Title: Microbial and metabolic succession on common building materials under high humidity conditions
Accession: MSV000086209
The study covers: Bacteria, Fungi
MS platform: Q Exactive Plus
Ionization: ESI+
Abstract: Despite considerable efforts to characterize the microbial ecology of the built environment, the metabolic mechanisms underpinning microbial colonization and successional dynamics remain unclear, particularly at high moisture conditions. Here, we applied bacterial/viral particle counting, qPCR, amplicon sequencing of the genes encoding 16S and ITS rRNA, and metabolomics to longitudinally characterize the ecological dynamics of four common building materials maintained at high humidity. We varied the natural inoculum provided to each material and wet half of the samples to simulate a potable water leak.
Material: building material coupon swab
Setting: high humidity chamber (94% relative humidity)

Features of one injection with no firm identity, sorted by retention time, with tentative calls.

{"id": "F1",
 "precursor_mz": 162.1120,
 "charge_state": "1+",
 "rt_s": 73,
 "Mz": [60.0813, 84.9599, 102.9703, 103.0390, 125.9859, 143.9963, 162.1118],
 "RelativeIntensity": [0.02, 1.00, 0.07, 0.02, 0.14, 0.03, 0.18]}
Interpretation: Composition C7H16NO3+; not identified further. Some main peaks are unassigned, so the spectrum may be mixed.

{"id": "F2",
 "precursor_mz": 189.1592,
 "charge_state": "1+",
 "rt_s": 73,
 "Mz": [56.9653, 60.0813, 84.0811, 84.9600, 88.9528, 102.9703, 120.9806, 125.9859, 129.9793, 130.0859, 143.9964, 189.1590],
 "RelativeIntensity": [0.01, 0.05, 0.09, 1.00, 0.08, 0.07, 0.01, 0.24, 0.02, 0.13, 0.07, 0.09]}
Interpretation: Composition C9H21N2O2+; not identified further. Some main peaks are unassigned, so the spectrum may be mixed.

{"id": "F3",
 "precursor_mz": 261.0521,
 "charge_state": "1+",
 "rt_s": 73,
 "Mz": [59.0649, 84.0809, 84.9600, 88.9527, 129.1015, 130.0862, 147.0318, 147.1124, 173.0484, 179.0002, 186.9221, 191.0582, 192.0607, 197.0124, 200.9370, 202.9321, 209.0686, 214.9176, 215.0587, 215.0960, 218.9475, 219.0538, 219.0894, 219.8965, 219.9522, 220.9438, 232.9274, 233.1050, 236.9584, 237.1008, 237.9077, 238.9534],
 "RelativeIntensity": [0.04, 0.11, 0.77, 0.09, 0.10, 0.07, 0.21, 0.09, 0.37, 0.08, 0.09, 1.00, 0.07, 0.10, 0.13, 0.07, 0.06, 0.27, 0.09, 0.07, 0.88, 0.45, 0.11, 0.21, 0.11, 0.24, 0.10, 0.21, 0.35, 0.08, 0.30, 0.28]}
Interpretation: Likely iron adduct ion: FeC8H17N2O4+. (p = 0.70)

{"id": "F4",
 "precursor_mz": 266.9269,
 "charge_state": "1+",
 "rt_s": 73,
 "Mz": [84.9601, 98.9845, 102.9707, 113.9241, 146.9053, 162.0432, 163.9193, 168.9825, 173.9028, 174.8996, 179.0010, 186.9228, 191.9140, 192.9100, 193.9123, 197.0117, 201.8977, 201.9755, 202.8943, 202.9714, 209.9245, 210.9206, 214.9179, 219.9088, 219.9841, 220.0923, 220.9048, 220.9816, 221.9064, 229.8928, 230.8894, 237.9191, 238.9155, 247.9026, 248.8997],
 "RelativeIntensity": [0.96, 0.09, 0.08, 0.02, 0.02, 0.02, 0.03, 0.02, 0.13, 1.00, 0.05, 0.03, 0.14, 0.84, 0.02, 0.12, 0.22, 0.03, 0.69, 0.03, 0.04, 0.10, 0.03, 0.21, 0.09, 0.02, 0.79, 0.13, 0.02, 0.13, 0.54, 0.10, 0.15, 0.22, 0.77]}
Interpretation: Reads as inorganic or metal-containing ion. (p = 0.80)

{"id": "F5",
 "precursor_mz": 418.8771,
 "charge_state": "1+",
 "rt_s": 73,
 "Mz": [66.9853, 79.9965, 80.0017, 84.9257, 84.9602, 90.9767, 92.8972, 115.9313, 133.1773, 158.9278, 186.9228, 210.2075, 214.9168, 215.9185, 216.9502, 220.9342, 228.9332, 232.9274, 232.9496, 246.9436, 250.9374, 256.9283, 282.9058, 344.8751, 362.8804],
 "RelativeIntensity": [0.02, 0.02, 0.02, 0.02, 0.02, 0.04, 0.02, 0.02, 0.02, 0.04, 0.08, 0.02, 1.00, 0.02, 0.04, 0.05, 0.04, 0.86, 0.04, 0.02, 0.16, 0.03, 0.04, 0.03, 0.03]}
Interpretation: Reads as inorganic or metal-containing ion. (p = 0.80)

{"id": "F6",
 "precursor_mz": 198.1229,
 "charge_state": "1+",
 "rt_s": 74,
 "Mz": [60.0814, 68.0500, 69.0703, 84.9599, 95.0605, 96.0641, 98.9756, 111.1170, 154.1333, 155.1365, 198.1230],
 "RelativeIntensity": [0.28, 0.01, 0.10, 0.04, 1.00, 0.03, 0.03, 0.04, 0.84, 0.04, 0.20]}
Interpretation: [M+H]+ of C9H15N3O2, probably Hercynine, C[N+](C)(C)C(Cc1cnc[nH]1)C(=O)[O-]. (p = 0.75).
Fragment ions: m/z 198.1230 C9H16N3O2+ (precursor); m/z 154.1333 C8H16N3+ (loss of CO2); m/z 111.1170 C8H15+ (loss of CHN3O2); m/z 95.0605 C5H7N2+; m/z 69.0703 C5H9+; m/z 60.0814 C3H10N+ protonated trimethylamine
Possible structures for C9H15N3O2 [M+H]+ (probability): Hercynine, C[N+](C)(C)C(Cc1cnc[nH]1)C(=O)[O-] 75%; something else 25%

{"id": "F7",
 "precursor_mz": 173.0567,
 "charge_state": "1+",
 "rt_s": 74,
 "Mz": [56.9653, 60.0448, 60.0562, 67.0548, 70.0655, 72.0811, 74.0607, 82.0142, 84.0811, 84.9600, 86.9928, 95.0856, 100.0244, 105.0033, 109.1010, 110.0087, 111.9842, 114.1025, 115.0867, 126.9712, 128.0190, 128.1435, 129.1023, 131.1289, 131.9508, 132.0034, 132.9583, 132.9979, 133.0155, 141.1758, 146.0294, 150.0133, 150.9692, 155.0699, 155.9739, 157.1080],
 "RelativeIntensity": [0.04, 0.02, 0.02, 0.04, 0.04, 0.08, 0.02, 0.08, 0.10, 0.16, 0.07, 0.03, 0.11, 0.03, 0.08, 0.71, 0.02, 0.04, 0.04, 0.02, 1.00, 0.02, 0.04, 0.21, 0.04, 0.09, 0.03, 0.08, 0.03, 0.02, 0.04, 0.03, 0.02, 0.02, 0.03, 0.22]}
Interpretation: No confident match or formula.

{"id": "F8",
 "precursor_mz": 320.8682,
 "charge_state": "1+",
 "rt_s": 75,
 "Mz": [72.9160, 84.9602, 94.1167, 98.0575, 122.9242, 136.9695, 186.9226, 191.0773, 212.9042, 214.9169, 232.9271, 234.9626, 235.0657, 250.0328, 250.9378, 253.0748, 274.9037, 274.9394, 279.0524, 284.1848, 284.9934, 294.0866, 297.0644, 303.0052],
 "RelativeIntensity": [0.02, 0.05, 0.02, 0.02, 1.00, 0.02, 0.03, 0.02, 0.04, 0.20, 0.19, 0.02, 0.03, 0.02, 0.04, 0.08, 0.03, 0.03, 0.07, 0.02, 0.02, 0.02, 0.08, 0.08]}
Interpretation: Reads as inorganic or metal-containing ion. (p = 0.80)

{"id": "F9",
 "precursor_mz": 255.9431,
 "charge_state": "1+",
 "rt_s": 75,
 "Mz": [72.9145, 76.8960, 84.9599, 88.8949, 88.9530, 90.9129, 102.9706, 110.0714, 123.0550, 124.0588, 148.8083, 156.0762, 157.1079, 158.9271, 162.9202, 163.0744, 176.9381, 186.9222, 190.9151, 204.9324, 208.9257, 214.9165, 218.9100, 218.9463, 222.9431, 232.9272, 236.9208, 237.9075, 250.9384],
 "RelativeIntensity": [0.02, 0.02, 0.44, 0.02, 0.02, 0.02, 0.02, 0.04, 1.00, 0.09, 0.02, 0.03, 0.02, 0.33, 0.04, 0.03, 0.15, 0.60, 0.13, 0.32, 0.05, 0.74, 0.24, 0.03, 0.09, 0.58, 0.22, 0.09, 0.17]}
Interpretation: Reads as inorganic or metal-containing ion. (p = 0.80)

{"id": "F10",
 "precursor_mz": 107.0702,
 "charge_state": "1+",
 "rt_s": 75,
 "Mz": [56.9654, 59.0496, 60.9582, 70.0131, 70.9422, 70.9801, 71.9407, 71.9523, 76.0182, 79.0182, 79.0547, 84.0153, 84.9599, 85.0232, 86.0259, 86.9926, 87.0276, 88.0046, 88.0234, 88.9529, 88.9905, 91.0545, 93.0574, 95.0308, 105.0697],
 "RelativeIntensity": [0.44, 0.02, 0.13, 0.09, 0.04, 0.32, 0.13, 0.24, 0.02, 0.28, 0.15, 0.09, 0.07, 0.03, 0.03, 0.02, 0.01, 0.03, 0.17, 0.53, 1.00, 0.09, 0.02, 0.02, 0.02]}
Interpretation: Tentative composition C4H11O3+. This spectrum alone may not be enough to confirm it. Some main peaks are unassigned, so the spectrum may be mixed.

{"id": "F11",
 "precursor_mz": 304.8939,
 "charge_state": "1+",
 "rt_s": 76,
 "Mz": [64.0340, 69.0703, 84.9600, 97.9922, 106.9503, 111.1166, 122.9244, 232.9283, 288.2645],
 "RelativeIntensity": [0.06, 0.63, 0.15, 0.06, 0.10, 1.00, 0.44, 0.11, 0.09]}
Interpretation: Reads as inorganic or metal-containing ion. A better scan would help confirm this. (p = 0.78)

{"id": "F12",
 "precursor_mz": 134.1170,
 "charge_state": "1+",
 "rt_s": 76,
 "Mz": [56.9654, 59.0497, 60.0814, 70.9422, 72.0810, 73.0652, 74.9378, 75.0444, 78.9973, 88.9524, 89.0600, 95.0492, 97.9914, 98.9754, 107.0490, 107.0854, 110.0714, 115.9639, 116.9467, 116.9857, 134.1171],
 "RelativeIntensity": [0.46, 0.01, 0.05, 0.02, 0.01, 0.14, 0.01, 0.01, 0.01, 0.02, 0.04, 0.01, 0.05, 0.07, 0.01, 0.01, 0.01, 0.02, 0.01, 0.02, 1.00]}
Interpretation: Tentative composition C6H16NO2+. A better scan would help confirm this.

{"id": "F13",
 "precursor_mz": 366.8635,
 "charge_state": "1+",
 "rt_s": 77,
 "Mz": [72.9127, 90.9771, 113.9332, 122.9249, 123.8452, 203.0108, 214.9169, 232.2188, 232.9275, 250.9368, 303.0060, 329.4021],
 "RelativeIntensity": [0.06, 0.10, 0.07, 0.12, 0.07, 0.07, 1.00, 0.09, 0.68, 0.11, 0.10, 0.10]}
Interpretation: Reads as inorganic or metal-containing ion. (p = 0.80)

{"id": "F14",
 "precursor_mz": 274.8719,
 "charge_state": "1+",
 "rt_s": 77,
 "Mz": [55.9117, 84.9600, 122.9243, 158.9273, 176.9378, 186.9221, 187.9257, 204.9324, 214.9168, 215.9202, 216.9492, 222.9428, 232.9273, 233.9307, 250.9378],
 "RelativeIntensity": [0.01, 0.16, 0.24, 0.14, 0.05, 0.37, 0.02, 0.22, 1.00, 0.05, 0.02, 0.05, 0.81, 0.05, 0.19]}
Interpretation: Reads as inorganic or metal-containing ion. (p = 0.80)

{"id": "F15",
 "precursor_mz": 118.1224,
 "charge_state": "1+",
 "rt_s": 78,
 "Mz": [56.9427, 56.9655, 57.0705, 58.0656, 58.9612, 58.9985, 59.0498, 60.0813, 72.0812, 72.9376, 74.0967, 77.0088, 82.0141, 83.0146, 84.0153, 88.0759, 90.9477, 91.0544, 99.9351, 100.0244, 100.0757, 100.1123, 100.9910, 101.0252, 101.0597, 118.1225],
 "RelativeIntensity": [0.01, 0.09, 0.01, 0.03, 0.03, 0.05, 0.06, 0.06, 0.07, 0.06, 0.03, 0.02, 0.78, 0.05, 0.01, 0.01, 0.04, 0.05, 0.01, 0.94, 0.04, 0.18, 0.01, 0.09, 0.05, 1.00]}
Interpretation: Composition C6H16NO+; not identified further. Some main peaks are unassigned, so the spectrum may be mixed.
